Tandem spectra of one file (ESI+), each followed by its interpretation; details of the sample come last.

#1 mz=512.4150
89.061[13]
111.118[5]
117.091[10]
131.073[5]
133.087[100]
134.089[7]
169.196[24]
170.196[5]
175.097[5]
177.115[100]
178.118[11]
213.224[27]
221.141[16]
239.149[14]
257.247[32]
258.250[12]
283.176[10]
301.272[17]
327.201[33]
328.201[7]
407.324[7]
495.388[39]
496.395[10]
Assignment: Best ion formula, uncertain: C26H58NO8+. Likely class: Organooxygen compounds. RT = 508 s.
Fragment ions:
  m/z 89.061 C4H9O2+
  m/z 111.118 C8H15+
  m/z 117.091 C6H13O2+
  m/z 169.196 C12H25+
  m/z 175.097 C8H15O4+
  m/z 239.149 C10H23O6+
  m/z 257.247 C16H33O2+
  m/z 283.176 C12H27O7+
  m/z 327.201 C14H31O8+
  m/z 495.388 C26H55O8+ (loss of NH3)

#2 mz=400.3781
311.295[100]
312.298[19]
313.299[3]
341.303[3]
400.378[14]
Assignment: [M]+ of C24H50NO3; a weak lead is 2-hydroxyethyl-dimethyl-(2-octadecanoyloxyethyl)azanium, CCCCCCCCCCCCCCCCCC(=O)OCC[N+](C)(C)CCO or something close to it. RT = 537 s.
Ranked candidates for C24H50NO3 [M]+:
  2-hydroxyethyl-dimethyl-(2-octadecanoyloxyethyl)azanium, CCCCCCCCCCCCCCCCCC(=O)OCC[N+](C)(C)CCO 59%
  other 41%
Fragment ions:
  m/z 311.295 C20H39O2+ (loss of C4H11NO)
  m/z 400.378 C24H50NO3+ (precursor)

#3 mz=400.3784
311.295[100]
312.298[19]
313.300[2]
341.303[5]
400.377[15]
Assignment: [M]+ of C24H50NO3; a weak lead is 2-hydroxyethyl-dimethyl-(2-octadecanoyloxyethyl)azanium, CCCCCCCCCCCCCCCCCC(=O)OCC[N+](C)(C)CCO or something close to it. RT = 538 s.
Ranked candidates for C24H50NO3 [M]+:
  2-hydroxyethyl-dimethyl-(2-octadecanoyloxyethyl)azanium, CCCCCCCCCCCCCCCCCC(=O)OCC[N+](C)(C)CCO 59%
  other 41%
Fragment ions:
  m/z 311.295 C20H39O2+ (loss of C4H11NO)
  m/z 341.303 C21H41O3+ (loss of C3H9N)
  m/z 400.377 C24H50NO3+ (precursor)

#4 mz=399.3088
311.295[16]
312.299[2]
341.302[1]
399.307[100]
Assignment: [M+Na]+ of C21H44O5; a weak lead is 2-[2-[2-(2-tridecan-7-yloxyethoxy)ethoxy]ethoxy]ethanol, CCCCCCC(CCCCCC)OCCOCCOCCOCCO or something close to it. Likely class: Organooxygen compounds. Another ion of the same compound would help confirm this. RT = 544 s.
Fragment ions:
  m/z 311.295 C20H39O2+ (loss of CH5NaO3)
  m/z 341.302 C21H41O3+ (loss of H3NaO2)
  m/z 399.307 C21H44NaO5+ (precursor)

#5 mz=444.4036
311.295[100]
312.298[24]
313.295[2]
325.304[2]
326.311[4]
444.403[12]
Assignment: Best ion formula, uncertain: C26H54NO4+. RT = 555 s.
Ranked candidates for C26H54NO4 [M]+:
  CCCCCCCCCCCCCCCCCC(=O)OCC[N+](C)(C)CCOCCO (in silico) 11%
  other 89%
Fragment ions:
  m/z 311.295 C20H39O2+
  m/z 444.403 C26H54NO4+ (precursor)

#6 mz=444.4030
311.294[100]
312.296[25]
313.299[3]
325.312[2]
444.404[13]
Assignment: Best ion formula, uncertain: C26H54NO4+. RT = 556 s.
Ranked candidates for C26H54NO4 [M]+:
  CCCCCCCCCCCCCCCCCC(=O)OCC[N+](C)(C)CCOCCO (in silico) 11%
  other 89%
Fragment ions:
  m/z 311.294 C20H39O2+
  m/z 444.404 C26H54NO4+ (precursor)

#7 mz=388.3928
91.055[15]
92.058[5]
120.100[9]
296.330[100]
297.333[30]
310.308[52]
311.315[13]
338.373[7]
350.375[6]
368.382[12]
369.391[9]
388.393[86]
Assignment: Likely N-Benzyldimethylstearyl ammonium, CCCCCCCCCCCCCCCCCC[N+](C)(C)Cc1ccccc1 or a close isomer (C27H50N, [M]+). Likely class: Benzene and substituted derivatives. RT = 587 s.
Ranked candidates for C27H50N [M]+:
  N-Benzyldimethylstearyl ammonium, CCCCCCCCCCCCCCCCCC[N+](C)(C)Cc1ccccc1 84%
  other 16%
Fragment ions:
  m/z 91.055 C7H7+
  m/z 296.330 C20H42N+ (loss of C7H8)
  m/z 350.375 C24H48N+ (loss of C3H2)
  m/z 388.393 C27H50N+ (precursor)

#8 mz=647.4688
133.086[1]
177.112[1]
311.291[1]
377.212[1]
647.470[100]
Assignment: C33H68NaO10+; most likely C33H68O10 as [M+Na]+. No structure assigned. A better scan would help confirm this. RT = 589 s.
Ranked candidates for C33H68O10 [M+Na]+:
  CCCCCCCCCCCCCCCOCCOCCOCCOCCOCCOCCOCCOCCOCCO 17%
  CCCCCCCCCCCCOCC(C)OCC(C)OCC(C)OCCOCCOCCOCCOCCOCCO 7%
  CCCCCCCCCCCCCOCCOCCOCCOCCOCCOCCOCCOCCOCCOCC 6%
  other 70%
Fragment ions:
  m/z 311.291 C20H39O2+
  m/z 377.212 C16H34NaO8+
  m/z 647.470 C33H68NaO10+ (precursor)

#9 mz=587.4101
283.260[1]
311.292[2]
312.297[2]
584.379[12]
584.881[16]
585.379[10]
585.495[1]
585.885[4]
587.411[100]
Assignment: Ion formula C30H60NaO9+; adduct and structure open. Another ion of the same compound would help confirm this. RT = 592 s

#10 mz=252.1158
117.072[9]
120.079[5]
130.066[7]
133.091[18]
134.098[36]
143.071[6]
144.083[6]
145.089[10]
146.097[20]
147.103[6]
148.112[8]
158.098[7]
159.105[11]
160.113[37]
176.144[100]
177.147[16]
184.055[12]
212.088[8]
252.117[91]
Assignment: Mass differences fit C5H8 to 184.055. Formula candidates: C12H18N3OS+ 0.55. Top candidate: [M+H]+ of C12H17N3OS. If C12H18N3OS+: fragment formulas: 184.055 C7H10N3OS+, 176.144 C12H18N+, 160.113 C11H14N+, 148.112 C10H14N+, 146.097 C10H12N+, 144.083 C7H14NS+, 134.098 C9H12N+, 130.066 C9H8N+, 120.079 C8H10N+, 117.072 C6H13S+. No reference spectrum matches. RT = 851 s

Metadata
Source given for the study: Homo sapiens
Mass spectrometer: maXis
Preparation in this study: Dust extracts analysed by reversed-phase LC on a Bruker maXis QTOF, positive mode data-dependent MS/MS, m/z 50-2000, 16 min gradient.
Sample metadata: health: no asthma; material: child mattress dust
Data set: Mattress Dust
Tags: asthma
Accession: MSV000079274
